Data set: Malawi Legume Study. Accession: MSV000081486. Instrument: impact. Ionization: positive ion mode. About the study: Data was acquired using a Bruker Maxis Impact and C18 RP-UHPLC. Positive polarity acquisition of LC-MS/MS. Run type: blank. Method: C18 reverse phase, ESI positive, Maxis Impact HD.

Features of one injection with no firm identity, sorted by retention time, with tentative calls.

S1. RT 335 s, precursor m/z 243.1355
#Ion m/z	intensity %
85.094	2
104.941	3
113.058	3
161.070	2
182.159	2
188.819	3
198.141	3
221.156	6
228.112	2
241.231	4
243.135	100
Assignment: Ion formula probably C14H20NaO2+.

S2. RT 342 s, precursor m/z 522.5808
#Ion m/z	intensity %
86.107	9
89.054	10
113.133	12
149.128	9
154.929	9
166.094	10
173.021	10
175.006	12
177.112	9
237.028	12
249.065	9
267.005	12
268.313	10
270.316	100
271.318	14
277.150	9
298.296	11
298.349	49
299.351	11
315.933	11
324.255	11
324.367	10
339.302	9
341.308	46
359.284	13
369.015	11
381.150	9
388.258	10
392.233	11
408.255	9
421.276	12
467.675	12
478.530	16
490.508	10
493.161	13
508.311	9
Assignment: By mass alone: 149.128 C6H17N2O2+, 113.133 C8H17+.

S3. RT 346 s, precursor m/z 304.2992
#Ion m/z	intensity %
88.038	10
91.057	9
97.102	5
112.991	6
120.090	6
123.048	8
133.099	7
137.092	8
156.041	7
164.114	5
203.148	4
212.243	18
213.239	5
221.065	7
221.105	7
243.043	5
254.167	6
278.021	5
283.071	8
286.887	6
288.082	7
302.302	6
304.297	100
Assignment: Ion formula probably C21H38N+.

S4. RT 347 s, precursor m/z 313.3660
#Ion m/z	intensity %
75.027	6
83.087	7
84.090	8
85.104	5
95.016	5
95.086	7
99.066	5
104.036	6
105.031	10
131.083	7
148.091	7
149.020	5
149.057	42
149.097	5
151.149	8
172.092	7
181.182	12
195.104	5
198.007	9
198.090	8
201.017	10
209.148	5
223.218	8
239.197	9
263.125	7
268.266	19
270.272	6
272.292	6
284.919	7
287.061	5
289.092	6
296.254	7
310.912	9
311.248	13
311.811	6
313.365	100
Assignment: By mass alone: 99.066 C3H7N4+, 95.086 C7H11+, 83.087 C6H11+.

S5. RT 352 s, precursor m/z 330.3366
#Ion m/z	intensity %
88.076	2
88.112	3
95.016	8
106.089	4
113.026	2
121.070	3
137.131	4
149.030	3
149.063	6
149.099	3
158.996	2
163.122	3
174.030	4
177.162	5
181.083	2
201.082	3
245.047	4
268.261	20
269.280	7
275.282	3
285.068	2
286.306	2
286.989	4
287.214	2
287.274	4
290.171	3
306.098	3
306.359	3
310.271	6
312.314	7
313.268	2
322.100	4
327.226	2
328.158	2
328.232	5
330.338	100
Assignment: Ion formula probably C20H44NO2+.

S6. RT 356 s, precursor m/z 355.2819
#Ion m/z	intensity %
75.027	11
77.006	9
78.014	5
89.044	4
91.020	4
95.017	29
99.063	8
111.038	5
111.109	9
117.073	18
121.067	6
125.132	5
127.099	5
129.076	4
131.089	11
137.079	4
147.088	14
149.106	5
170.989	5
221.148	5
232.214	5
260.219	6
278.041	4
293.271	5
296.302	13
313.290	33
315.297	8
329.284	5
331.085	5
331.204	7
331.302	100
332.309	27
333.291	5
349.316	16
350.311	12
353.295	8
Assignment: Ion formula probably C21H39O4+. A better scan would help confirm this. Some main peaks are unassigned, so the spectrum may be mixed.

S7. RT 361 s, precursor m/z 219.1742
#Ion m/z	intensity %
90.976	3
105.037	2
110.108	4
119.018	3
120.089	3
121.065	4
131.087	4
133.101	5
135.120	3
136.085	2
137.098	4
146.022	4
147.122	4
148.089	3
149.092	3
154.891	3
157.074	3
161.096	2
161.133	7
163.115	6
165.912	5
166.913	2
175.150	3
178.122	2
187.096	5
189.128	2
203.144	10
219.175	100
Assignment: The ion is C15H23O+.

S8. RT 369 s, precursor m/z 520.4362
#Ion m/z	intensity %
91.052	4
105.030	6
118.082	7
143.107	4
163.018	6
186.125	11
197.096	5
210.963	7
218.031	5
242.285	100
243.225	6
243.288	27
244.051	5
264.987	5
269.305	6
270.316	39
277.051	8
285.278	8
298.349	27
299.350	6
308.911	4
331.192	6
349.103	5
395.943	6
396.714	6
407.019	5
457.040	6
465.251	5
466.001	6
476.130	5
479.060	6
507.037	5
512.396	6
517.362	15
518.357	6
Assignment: Ion formula probably C32H58NO4+.
Peaks:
  143.107 C8H15O2+
  197.096 C14H13O+
  242.285 C16H36N+
  270.316 C18H40N+
  285.278 C18H37O2+
  298.349 C20H44N+

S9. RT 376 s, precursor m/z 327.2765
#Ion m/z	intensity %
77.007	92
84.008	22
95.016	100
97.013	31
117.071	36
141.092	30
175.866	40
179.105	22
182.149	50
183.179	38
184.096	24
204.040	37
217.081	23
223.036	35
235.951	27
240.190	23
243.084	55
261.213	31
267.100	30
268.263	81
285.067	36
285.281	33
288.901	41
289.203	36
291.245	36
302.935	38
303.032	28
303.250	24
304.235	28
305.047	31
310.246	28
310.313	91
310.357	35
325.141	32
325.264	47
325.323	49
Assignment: By mass alone: 117.071 C9H9+, 84.008 C3H2NO2+.

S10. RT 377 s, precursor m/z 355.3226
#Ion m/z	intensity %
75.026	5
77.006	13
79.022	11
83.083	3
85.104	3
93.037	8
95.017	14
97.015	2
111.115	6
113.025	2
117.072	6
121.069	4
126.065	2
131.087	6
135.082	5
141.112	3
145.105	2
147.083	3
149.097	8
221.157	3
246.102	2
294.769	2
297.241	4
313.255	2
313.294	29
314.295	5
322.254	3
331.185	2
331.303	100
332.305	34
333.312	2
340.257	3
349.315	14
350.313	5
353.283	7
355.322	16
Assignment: By mass alone: 149.097 C10H13O+, 135.082 C9H11O+, 131.087 C10H11+.

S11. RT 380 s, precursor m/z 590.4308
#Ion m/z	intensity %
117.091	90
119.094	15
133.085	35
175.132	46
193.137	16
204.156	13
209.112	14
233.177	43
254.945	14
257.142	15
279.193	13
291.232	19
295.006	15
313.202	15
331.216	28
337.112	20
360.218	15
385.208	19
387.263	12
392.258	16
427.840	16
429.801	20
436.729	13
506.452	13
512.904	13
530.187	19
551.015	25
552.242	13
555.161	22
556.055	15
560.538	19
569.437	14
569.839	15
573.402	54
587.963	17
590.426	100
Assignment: Candidate ion formulas, none certain: C37H56N3O3+ 0.42. Losses from the precursor: NH3 to 573.402.

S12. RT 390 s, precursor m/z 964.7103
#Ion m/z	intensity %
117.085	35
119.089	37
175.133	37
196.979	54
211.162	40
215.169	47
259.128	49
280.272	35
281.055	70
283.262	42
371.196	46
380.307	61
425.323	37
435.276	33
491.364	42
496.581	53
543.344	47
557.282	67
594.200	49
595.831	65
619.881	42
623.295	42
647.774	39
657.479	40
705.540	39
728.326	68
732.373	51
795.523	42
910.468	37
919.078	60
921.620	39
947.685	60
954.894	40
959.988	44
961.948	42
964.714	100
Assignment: Ion formula probably C48H102NO17+. Another ion of the same compound would help confirm this. Some main peaks are unassigned, so the spectrum may be mixed.

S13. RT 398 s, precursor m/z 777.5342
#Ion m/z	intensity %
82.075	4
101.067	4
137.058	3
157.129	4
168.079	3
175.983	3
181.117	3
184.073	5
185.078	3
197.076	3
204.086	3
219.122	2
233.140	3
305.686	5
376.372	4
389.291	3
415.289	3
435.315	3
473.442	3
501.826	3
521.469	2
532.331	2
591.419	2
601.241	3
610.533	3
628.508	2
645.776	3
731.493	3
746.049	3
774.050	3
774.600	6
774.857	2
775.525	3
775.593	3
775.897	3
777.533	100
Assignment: Ion formula probably C40H78N2O10P+. A better scan would help confirm this.

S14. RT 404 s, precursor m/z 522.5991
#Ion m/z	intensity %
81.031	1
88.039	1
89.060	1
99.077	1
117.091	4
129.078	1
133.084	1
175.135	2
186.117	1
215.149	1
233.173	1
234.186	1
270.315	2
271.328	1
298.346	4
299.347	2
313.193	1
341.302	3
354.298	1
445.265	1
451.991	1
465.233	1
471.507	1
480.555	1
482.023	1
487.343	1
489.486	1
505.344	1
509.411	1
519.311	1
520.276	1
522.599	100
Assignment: Ion formula probably C36H76N+.

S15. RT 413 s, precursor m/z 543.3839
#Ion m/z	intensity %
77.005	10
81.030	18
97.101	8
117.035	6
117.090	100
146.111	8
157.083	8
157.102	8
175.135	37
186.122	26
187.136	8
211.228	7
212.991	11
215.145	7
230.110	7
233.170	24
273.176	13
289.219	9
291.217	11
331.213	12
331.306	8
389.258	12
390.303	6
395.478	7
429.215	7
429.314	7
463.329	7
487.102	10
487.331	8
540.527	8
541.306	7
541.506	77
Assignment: By mass alone: 157.102 C12H13+, 97.101 C7H13+.

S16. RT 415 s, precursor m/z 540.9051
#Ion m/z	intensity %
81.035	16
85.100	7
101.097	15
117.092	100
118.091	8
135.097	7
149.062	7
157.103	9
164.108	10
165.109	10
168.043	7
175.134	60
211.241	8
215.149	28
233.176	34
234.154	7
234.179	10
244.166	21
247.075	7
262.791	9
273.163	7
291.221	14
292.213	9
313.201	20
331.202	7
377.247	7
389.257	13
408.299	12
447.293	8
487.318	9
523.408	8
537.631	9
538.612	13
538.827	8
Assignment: By mass alone: 164.108 C10H14NO+, 117.092 C6H13O2+, 101.097 C6H13O+, 85.100 C6H13+.
